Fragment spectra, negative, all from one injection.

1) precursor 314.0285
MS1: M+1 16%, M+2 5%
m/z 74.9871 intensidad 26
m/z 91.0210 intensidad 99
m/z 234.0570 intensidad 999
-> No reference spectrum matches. Tentative formulas, best first: C8H13NO10P-, score 0.29. Eluted at 0.5 min.

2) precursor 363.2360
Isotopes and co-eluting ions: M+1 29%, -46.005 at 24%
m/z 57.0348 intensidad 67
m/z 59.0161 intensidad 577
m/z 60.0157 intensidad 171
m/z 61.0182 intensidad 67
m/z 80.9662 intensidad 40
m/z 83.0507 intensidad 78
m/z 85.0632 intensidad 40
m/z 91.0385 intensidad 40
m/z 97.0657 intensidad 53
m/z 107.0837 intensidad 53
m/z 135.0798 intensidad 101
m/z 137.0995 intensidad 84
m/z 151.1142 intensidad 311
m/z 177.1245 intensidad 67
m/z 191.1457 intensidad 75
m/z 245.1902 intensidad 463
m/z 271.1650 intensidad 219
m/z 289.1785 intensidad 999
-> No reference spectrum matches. Formula: undetermined. By mass alone: 137.0995 C9H13O-, 57.0348 C3H5O-. Eluted at 0.6 min.

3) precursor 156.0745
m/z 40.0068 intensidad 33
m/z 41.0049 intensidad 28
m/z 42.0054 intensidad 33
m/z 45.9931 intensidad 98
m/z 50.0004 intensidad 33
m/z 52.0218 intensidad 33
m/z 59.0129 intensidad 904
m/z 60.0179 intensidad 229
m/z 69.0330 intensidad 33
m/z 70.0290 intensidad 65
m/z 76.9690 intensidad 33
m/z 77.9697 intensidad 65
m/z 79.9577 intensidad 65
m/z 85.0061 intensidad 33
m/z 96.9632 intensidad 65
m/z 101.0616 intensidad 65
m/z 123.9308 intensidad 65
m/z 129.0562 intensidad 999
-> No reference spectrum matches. Formula: undetermined. By mass alone: 59.0129 C2H3O2-. Eluted at 0.5 min.

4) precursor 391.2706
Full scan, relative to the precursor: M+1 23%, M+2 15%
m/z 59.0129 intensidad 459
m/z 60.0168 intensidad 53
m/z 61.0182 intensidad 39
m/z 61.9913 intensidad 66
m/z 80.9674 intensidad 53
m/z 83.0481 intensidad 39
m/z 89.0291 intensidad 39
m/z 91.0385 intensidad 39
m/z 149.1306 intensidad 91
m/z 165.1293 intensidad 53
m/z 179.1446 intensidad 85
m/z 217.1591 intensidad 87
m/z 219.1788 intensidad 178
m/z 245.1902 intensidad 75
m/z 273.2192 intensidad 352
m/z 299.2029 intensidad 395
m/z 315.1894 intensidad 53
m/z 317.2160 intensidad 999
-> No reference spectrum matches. Tentative formulas, best first: C21H35N4O3-, score 0.42. By mass alone: 59.0129 C2H3O2-. Eluted at 0.6 min.

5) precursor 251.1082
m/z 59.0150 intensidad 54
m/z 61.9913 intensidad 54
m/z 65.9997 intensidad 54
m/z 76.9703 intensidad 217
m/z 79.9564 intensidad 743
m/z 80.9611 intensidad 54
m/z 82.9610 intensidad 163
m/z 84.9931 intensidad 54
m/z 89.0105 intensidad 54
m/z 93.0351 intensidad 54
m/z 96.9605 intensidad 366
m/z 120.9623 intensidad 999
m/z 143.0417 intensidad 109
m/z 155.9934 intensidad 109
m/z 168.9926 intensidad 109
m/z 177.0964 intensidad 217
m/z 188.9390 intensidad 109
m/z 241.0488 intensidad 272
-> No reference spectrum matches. Formula: undetermined. By mass alone: 59.0150 C2H3O2-. Eluted at 0.5 min.

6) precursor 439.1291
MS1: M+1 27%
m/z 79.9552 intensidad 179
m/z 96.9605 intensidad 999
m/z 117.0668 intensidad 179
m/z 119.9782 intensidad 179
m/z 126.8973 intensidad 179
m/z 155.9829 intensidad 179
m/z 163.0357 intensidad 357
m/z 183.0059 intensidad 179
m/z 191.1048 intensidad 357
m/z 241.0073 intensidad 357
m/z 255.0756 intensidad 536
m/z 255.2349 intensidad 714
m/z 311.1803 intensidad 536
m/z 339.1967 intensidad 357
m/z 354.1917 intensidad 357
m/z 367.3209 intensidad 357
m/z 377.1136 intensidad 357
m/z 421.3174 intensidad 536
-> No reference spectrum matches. Formula: undetermined. By mass alone: 117.0668 C4H9N2O2-. Eluted at 0.5 min.

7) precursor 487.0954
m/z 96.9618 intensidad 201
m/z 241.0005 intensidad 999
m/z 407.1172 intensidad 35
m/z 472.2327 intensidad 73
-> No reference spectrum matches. Tentative formulas, best first: C14H25N4O11P2-, score 0.18. Eluted at 0.5 min.

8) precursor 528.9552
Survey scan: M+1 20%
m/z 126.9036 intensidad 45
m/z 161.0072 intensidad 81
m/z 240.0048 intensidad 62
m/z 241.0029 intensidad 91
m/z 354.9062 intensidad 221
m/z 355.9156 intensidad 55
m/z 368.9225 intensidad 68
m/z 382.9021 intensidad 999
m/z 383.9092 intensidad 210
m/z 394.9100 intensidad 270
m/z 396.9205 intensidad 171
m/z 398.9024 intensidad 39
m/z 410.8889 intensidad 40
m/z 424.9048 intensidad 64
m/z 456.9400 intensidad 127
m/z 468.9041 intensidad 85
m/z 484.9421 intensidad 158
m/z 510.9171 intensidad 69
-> Reads as inorganic or metal-containing ion. Confidence 0.80. Eluted at 0.5 min.

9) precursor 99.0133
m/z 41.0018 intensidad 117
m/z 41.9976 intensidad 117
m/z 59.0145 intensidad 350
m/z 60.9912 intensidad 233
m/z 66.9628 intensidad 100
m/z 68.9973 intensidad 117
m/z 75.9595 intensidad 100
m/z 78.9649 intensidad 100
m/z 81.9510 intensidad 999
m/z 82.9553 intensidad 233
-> Reads as inorganic or metal-containing ion. Confidence 0.80. Eluted at 0.5 min.

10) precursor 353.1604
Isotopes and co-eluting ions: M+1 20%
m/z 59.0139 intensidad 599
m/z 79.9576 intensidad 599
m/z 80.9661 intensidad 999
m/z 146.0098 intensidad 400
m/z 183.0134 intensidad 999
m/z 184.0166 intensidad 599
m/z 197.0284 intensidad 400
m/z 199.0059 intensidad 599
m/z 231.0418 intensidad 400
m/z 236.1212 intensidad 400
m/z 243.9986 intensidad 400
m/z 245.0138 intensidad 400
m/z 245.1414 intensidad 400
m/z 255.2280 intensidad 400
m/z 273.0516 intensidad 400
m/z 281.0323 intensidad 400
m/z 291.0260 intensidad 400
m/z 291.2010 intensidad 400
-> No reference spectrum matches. Formula: undetermined. By mass alone: 59.0139 C2H3O2-. Eluted at 0.5 min.

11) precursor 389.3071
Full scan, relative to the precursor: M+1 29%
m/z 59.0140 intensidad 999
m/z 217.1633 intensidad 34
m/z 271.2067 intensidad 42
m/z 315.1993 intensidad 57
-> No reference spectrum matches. Tentative formulas, best first: C25H41O3-, score 0.57. The first would be C25H42O3 as [M-H]-. Assuming C25H41O3-: fragment formulas: 271.2067 C19H27O-, 59.0140 C2H3O2-. Eluted at 0.6 min.

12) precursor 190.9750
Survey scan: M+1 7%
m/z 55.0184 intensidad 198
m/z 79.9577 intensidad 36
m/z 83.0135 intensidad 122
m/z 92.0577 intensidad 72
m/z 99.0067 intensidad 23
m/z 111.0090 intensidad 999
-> Best ion formula, uncertain: C6H4ClO5-. Confidence 0.69. Eluted at 0.5 min.
Candidates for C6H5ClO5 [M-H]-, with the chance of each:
2-(2-chloroacetyl)-3,4-dihydroxy-2H-furan-5-one, O=C1OC(C(=O)CCl)C(O)=C1O, p=0.06
2-chloro-5-oxohex-3-enedioic acid, O=C(O)C(=O)C=CC(Cl)C(=O)O, p=0.05
2-chloro-3-hydroxyhexa-2,4-dienedioic acid, O=C(O)C=CC(O)=C(Cl)C(=O)O, p=0.04
something else, p=0.85
Peak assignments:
m/z 55.0184 C3H3O- (C3HClO4 lost)
m/z 83.0135 C4H3O2- (C2HClO3 lost)
m/z 111.0090 C5H3O3- (CHClO2 lost)

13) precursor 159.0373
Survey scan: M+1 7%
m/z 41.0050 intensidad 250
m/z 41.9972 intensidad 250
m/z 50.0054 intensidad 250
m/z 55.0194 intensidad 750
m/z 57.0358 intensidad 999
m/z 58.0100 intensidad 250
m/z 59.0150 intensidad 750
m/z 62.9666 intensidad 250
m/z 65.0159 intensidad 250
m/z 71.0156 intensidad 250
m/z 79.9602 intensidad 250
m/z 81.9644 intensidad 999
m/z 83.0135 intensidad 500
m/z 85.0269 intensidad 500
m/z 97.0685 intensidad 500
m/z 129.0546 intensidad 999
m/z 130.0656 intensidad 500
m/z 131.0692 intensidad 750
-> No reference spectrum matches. Formula: undetermined. Eluted at 0.5 min.

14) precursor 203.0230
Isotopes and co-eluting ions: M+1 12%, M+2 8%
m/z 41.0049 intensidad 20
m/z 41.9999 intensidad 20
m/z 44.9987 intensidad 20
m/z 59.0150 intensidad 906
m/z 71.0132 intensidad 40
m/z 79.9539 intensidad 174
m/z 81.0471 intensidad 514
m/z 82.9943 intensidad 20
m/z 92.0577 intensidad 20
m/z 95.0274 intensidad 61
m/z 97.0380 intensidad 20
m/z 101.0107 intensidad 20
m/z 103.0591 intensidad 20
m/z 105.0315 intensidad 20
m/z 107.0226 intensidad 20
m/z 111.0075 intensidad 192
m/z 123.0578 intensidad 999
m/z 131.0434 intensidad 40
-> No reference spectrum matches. Tentative formulas, best first: C4H13O5P2-, score 0.24. Mass differences fit HPO3 to 123.0578. By mass alone: 81.0471 C4H5N2-, 59.0150 C2H3O2-. Eluted at 0.5 min.

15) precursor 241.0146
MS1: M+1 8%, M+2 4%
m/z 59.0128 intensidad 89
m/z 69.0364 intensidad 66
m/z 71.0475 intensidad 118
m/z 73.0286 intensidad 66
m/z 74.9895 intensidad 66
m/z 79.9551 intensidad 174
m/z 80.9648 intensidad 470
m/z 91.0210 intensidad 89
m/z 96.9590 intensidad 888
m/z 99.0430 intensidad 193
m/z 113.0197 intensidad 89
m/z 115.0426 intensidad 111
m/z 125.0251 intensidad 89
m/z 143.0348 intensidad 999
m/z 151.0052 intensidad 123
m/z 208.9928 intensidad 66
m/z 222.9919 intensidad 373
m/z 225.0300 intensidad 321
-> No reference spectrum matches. Formula: undetermined. By mass alone: 73.0286 C3H5O2-, 69.0364 C4H5O-, 59.0128 C2H3O2-. Eluted at 0.5 min.

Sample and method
Source: Haliotis discus hannai
MS platform: ABI Sciex 5600 TripleTOF
Preparation in this study: Hepatopancreas of three pooled abalones ground in liquid nitrogen, extracted with methanol:acetonitrile:water 2:2:1, dried and reconstituted; HILIC UHPLC (BEH Amide) on TripleTOF 6600, positive and negative mode.
Sample: treatment: 31 °C acute heat for 3 hours; method: negative ion mode, HILIC; material: hepatopancreas; acclimation: 30 °C for 62 days; chromatography: HILIC; Acquity UPLC BEH Amide (100 x 2.1mm, 1.7µm)
Data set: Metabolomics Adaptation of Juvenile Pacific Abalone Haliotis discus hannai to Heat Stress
